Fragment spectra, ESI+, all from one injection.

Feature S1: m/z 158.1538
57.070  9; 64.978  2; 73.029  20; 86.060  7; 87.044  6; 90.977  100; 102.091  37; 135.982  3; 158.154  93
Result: Tentative composition C9H20NO+. RT 9.0 min.

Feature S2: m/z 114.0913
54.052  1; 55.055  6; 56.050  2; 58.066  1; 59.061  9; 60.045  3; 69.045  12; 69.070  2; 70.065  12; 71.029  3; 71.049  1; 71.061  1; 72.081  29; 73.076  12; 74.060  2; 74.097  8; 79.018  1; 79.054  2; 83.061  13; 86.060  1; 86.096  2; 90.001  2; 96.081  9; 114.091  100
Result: [M+H]+ of C6H11NO; best candidate, uncertain: Caprolactam, OC1=NCCCCC1. (p = 0.66). RT 9.2 min.
Peak assignments: 55.055 C4H7+ (loss of C2H5NO) | 56.050 C3H6N+ (loss of C3H6O) | 58.066 C3H8N+ (loss of C3H4O) | 60.045 C2H6NO+ (loss of C4H6) | 69.070 C5H9+ (loss of CH3NO) | 70.065 C4H8N+ (loss of C2H4O) | 71.049 C4H7O+ (loss of C2H5N) | 72.081 C4H10N+ (loss of C2H2O) | 74.060 C3H8NO+ (loss of C3H4) | 79.054 C6H7+ (loss of H2O + NH3) | 86.060 C4H8NO+ (loss of C2H4) | 86.096 C5H12N+ (loss of CO) | 96.081 C6H10N+ (loss of H2O) | 114.091 C6H12NO+ precursor
Possible structures for C6H11NO [M+H]+ (probability): Caprolactam, OC1=NCCCCC1: 0.66 | 4-iminohexan-2-one, CCC(=N)CC(C)=O: 0.03 | other: 0.31

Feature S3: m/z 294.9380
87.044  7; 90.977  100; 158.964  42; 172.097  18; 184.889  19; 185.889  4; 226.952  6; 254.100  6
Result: Likely inorganic or metal-containing ion. (p = 0.80). RT 9.2 min.

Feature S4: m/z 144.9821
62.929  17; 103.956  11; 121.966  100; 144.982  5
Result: Likely inorganic or metal-containing ion. (p = 0.80). RT 9.0 min.

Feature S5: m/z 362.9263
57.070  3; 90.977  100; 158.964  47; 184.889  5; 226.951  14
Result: Likely salt cluster ion: C5H5O10Na6+. (p = 0.94). RT 9.2 min.

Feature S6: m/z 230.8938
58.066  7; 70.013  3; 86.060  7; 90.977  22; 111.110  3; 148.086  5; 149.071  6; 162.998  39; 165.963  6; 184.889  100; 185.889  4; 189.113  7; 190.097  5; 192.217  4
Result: Precursor loses CH2O2 to 184.889. No formula scored well. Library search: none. RT 9.1 min.

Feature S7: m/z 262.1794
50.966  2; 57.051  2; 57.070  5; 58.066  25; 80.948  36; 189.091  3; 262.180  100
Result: The ion is C16H24NO2+. This scan alone may not settle the call. RT 9.1 min.

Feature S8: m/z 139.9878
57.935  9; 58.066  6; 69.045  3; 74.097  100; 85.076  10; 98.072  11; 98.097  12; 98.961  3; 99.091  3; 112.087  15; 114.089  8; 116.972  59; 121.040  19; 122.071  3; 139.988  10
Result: No formula scored well. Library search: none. RT 9.2 min.

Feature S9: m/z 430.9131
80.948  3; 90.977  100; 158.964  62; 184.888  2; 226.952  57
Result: Likely salt cluster ion: C6H6O12Na7+. (p = 0.84). RT 9.2 min.

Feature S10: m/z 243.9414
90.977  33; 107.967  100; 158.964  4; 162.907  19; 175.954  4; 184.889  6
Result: Likely inorganic or metal-containing ion. (p = 0.80). RT 9.1 min.

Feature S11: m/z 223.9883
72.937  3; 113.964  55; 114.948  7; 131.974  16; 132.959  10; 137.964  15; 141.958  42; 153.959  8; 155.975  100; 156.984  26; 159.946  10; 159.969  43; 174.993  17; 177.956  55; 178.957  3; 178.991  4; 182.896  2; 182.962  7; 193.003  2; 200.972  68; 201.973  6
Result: Likely inorganic or metal-containing ion. (p = 0.80). RT 9.0 min.

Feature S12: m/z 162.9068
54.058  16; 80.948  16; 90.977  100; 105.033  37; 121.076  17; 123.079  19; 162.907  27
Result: Likely inorganic or metal-containing ion. (p = 0.80). RT 9.1 min.

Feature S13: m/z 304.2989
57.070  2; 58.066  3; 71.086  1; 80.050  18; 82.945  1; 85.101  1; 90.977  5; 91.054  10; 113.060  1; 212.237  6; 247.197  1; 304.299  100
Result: Tentatively Benzododecinium, CCCCCCCCCCCC[N+](C)(C)Cc1ccccc1 or a related isomer (C21H38N, [M]+). (p = 0.54). RT 9.1 min.
Peak assignments: 57.070 C4H9+ | 58.066 C3H8N+ | 71.086 C5H11+ | 80.050 C5H6N+ | 85.101 C6H13+ | 91.054 C7H7+ | 212.237 C14H30N+ (loss of C7H8) | 304.299 C21H38N+ precursor
Possible structures for C21H38N [M]+ (probability): Benzododecinium, CCCCCCCCCCCC[N+](C)(C)Cc1ccccc1: 0.54 | Cetylpyridinium, CCCCCCCCCCCCCCCC[n+]1ccccc1: 0.06 | other: 0.40

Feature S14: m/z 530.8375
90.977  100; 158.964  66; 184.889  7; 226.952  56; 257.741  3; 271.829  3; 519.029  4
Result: Likely salt cluster ion: C5H9O12Cl2Na7K+. (p = 0.85). RT 9.2 min.

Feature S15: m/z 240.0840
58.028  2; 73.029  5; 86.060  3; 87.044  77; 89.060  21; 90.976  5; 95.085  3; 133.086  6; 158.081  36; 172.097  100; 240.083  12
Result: Tentative composition C9H15NNaO5+. Another ion of the same compound would help confirm this. (p = 0.82). RT 9.1 min.
Peak assignments: 73.029 C3H5O2+ | 87.044 C4H7O2+ | 89.060 C4H9O2+ | 133.086 C6H13O3+ | 158.081 C7H12NO3+ (loss of C2H3NaO2) | 172.097 C8H14NO3+ (loss of CHNaO2) | 240.083 C9H15NNaO5+ precursor

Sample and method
Source: Mus musculus
Mass spectrometer: Q Exactive
Preparation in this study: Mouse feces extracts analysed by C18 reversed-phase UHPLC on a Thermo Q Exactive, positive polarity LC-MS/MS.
Material: feces
Genotype: Fpr1 knockout
Medium: normal chow diet
Dataset: SEED - Fpr1
Tags: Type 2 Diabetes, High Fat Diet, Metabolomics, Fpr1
